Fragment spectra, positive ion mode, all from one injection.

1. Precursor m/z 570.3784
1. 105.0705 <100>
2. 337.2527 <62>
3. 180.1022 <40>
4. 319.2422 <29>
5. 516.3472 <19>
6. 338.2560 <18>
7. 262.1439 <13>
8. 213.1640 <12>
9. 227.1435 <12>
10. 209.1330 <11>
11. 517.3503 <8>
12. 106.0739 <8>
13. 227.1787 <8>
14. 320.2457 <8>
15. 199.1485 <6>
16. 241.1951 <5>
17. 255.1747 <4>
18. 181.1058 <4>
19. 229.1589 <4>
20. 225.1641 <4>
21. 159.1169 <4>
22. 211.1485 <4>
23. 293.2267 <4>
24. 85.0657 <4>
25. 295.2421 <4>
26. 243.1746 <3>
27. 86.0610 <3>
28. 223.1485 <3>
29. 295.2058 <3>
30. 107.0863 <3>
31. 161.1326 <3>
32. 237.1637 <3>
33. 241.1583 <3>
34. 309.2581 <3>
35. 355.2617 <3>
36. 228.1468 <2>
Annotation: Peaks explained: 516.3472 C34H46NO3+, 337.2527 C24H33O+, 319.2422 C24H31+, 262.1439 C15H20NO3+, 180.1022 C10H14NO2+, 105.0705 C8H9+. Tentatively COC(=O)C(Cc1ccccc1)NC(=O)CCC(C)C1CCC2C3C(O)CC4CC(O)CCC4(C)C3CC(O)C12C or a related isomer (C34H51NO6, [M+H]+). Retention 11.6 min.
Ranked candidates for C34H51NO6 [M+H]+: COC(=O)C(Cc1ccccc1)NC(=O)CCC(C)C1CCC2C3C(O)CC4CC(O)CCC4(C)C3CC(O)C12C (14%) | CC(CCC(=O)NCC(=O)OCCc1ccccc1)C1CCC2C3C(O)CC4CC(O)CCC4(C)C3CC(O)C12C (in silico) (7%) | none of these (79%)

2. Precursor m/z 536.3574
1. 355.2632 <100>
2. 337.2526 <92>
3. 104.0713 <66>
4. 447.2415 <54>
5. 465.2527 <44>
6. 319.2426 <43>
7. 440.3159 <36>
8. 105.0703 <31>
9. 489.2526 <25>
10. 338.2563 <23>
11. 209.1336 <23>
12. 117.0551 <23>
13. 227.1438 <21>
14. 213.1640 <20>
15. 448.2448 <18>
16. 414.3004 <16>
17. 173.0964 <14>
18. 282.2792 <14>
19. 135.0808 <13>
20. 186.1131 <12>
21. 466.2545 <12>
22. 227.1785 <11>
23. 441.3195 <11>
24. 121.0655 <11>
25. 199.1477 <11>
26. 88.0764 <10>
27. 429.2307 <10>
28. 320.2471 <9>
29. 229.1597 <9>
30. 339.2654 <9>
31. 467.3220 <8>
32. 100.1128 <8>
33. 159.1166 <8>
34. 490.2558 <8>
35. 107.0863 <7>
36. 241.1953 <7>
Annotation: Ion C30H50NO7+, likely [M+H]+ of C30H49NO7; structure open. Retention 11.6 min.

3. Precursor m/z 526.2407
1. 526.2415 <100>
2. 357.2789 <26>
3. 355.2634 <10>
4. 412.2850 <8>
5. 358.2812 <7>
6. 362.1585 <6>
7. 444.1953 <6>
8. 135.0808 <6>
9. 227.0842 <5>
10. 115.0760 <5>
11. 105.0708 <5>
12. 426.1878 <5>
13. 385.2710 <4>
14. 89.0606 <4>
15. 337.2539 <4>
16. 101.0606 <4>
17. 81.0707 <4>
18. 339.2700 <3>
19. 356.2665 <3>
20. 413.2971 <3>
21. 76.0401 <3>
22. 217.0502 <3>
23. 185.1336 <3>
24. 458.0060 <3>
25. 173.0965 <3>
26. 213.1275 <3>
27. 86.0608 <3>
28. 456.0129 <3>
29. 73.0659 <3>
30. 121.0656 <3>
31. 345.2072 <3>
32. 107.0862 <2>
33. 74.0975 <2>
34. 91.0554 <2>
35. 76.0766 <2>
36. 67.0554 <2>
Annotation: Small ions: 135.0808 C9H11O+, 115.0760 C6H11O2+, 105.0708 C8H9+, 101.0606 C5H9O2+, 89.0606 C4H9O2+. Retention 11.6 min.

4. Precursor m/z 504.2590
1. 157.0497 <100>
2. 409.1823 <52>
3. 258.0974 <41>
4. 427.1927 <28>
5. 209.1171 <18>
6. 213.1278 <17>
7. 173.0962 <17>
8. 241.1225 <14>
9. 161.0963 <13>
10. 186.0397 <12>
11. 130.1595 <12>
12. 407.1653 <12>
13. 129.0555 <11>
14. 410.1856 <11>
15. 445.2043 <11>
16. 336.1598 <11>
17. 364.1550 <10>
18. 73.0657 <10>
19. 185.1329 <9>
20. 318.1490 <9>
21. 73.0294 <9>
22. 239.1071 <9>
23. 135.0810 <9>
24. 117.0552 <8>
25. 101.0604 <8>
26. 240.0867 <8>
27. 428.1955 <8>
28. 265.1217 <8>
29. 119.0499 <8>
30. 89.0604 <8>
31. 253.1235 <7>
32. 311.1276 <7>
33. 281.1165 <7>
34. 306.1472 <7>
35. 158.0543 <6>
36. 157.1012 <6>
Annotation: Best ion formula, uncertain: C27H38NO8+. Another ion of the same compound would help confirm this. Retention 11.6 min.

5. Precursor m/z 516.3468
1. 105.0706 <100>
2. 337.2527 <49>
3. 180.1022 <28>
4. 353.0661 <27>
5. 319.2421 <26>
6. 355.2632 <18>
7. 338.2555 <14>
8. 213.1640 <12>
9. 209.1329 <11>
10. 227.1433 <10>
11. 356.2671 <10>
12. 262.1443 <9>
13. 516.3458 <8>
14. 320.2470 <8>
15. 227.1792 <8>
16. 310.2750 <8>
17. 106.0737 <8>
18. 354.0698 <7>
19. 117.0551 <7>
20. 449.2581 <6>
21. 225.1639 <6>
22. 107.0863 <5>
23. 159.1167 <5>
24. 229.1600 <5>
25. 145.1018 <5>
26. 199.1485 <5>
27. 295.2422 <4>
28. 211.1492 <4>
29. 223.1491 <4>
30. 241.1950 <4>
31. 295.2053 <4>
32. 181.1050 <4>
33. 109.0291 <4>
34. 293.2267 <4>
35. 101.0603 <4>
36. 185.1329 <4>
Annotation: Best ion formula, uncertain: C34H46NO3+. Another ion of the same compound would help confirm this. Retention 11.6 min.

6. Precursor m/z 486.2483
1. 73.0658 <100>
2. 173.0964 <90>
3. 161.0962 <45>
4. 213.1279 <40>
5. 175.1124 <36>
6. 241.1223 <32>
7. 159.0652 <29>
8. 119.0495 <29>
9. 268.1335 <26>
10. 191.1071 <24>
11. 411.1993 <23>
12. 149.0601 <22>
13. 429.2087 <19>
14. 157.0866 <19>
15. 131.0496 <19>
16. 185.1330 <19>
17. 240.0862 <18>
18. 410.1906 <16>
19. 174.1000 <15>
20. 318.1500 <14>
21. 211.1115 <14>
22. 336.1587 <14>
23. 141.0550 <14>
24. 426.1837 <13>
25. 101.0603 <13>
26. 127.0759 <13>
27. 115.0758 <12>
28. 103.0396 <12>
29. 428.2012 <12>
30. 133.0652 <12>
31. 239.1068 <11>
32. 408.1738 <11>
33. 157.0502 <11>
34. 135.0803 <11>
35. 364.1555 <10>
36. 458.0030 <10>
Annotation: Ion C27H36NO7+, likely [M+H]+ of C27H35NO7; structure open. A better scan would help confirm this. Retention 11.6 min.

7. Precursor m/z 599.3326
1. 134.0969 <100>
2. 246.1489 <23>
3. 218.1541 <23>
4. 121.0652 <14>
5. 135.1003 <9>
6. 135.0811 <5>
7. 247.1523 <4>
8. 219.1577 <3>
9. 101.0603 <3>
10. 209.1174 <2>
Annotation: Small ions: 134.0969 C9H12N+, 121.0652 C8H9O+. Retention 11.6 min.

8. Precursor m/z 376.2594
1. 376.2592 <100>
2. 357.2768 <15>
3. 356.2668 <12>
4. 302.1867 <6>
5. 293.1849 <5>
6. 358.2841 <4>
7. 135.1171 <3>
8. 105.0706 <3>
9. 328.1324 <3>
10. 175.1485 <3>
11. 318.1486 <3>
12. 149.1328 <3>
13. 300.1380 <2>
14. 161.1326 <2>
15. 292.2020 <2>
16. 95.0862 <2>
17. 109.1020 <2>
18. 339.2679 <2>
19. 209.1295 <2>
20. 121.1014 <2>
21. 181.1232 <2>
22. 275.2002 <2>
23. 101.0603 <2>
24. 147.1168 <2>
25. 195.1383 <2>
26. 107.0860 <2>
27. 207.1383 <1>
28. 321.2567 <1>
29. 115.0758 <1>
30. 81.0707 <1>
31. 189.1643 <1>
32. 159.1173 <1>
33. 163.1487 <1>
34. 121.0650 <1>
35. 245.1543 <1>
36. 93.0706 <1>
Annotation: Fragments: 302.1867 C17H24N3O2+, 175.1485 C13H19+, 135.1171 C10H15+, 105.0706 C8H9+. Best ion formula, uncertain: C21H34N3O3+. Retention 11.6 min.

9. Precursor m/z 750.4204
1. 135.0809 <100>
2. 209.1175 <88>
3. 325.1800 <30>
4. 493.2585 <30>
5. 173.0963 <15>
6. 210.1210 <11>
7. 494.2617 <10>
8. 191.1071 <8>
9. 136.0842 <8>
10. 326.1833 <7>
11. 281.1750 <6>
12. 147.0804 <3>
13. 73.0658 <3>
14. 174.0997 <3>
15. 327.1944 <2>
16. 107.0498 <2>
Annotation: Assigned ions: 493.2585 C30H37O6+, 325.1800 C21H25O3+, 209.1175 C12H17O3+, 135.0809 C9H11O+. Tentatively CC(C)(c1ccc(OCC(O)CO)cc1)c1ccc(OCC(O)CCCC(O)COc2ccc(C(C)(C)c3ccc(OCC(O)CO)cc3)cc2)cc1 or a related isomer (C43H56O10, [M+NH4]+). Retention 11.7 min.

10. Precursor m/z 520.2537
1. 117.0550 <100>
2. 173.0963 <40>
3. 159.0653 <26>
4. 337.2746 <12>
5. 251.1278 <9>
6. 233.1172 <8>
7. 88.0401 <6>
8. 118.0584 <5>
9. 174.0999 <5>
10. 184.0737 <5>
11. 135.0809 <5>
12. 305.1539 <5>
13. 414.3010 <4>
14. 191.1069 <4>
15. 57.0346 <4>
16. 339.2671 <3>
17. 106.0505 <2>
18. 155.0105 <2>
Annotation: Ion C27H38NO9+, likely [M+NH4]+ of C27H34O9; structure open. Another ion of the same compound would help confirm this. Retention 11.7 min.

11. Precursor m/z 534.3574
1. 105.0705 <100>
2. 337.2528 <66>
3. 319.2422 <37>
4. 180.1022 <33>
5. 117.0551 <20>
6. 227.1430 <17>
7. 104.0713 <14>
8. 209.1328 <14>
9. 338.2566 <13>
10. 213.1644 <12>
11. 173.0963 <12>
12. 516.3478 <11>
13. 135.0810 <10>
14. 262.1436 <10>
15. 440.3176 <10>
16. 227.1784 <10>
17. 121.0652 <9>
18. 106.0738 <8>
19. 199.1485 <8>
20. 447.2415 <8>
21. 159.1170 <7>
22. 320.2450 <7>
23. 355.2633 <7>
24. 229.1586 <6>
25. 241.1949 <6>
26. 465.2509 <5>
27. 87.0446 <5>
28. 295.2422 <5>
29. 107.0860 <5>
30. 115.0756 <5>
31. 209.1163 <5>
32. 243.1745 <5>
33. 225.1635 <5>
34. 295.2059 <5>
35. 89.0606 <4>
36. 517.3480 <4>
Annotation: Fragment formulas: 337.2528 C24H33O+, 319.2422 C24H31+, 180.1022 C10H14NO2+, 105.0705 C8H9+. Ion C34H48NO4+, likely [M+H-2H2O]+ of C34H51NO6; structure open. Retention 11.7 min.
Ranked candidates for C34H51NO6 [M+H-2H2O]+: CC(CCC(=O)NCC(=O)OCCc1ccccc1)C1CCC2C3C(O)CC4CC(O)CCC4(C)C3CC(O)C12C (in silico) (11%) | COC(=O)C(Cc1ccccc1)NC(=O)CCC(C)C1CCC2C3C(O)CC4CC(O)CCC4(C)C3CC(O)C12C (4%) | none of these (85%)

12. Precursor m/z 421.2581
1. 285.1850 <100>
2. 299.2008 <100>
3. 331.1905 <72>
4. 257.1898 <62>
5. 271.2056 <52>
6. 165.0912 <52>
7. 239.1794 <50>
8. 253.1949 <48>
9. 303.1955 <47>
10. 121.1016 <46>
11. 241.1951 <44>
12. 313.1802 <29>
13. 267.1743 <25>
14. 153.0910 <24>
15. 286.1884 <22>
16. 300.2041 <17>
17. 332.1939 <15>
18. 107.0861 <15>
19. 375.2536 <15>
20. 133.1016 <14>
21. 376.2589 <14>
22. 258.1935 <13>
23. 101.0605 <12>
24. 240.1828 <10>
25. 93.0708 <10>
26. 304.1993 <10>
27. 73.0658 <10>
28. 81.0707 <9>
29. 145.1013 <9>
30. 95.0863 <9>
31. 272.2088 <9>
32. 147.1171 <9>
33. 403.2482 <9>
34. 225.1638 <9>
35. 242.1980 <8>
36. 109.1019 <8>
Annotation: Ion C24H37O6+, likely [M+H]+ of C24H36O6; structure open. Retention 11.7 min.

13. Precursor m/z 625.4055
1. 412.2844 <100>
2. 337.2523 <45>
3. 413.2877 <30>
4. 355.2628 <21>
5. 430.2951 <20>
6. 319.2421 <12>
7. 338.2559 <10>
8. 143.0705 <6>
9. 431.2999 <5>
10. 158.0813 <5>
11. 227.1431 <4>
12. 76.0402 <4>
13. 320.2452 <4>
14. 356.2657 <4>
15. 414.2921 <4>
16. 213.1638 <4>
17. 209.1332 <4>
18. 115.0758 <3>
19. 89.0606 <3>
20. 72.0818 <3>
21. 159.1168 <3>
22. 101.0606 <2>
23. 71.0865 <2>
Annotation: Fragments: 430.2951 C26H40NO4+, 355.2628 C24H35O2+, 337.2523 C24H33O+. Ion C33H57N2O9+, likely [M+NH4]+ of C33H53NO9; structure open. Retention 11.7 min.
Ranked candidates for C33H53NO9 [M+NH4]+: CC(CCC(=O)NCC(=O)O)C1CCC2C3C(O)CC4CC(OC(=O)CCCCCC(=O)O)CCC4(C)C3CC(O)C12C (in silico) (21%) | none of these (79%)

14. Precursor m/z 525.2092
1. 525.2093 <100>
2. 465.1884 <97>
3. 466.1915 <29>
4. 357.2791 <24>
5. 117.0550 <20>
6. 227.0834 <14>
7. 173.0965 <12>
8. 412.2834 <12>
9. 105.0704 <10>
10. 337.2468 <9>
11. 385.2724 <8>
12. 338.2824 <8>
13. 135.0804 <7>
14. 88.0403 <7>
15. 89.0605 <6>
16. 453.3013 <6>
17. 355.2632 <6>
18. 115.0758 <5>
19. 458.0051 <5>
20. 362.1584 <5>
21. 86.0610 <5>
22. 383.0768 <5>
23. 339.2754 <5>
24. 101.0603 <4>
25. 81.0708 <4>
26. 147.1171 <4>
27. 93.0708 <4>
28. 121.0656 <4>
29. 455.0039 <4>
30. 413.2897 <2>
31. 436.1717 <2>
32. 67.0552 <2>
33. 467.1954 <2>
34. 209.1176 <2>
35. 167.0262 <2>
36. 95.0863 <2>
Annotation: Peaks explained: 465.1884 C25H30NaO7+, 173.0965 C12H13O+, 117.0550 C5H9O3+, 105.0704 C8H9+. Ion C27H34NaO9+, likely [M+Na]+ of C27H34O9; structure open. Retention 11.7 min.

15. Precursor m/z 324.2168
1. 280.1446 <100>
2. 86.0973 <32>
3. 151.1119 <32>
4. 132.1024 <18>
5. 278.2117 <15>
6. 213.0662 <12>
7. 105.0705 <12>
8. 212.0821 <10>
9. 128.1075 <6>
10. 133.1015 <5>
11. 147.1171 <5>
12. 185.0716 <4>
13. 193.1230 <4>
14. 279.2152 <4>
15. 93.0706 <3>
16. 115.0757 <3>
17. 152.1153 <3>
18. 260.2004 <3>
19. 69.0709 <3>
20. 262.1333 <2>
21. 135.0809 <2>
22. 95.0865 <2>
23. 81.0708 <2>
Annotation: Composition C18H30NO4+; not identified further. Much of the strong signal is not assigned to this ion. Retention 11.7 min.

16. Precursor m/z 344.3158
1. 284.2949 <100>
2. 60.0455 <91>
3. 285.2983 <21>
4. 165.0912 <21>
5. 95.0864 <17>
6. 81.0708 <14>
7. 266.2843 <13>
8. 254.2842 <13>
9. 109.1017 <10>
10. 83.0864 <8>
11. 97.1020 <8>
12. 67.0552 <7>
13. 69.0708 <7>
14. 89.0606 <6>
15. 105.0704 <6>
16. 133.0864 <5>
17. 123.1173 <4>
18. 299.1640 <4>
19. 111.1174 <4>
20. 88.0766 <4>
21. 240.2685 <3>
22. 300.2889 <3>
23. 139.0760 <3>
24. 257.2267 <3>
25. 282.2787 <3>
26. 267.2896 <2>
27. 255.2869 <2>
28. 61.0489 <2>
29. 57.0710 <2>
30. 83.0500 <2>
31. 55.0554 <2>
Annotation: Tentatively the lipid Cer 20:0;O2 (C20H41NO3, [M+H]+). Retention 11.7 min.

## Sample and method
Organism or sample type: Fusarium fujikuroi
Instrument: Q Exactive
Treatment: conditioned medium of R. solanacearum GMI1000 (ralsolamycin producer)
Material: culture extract
Medium: low-nitrogen ICI medium (6 mM NH4NO3)
Project: Fusarium
MassIVE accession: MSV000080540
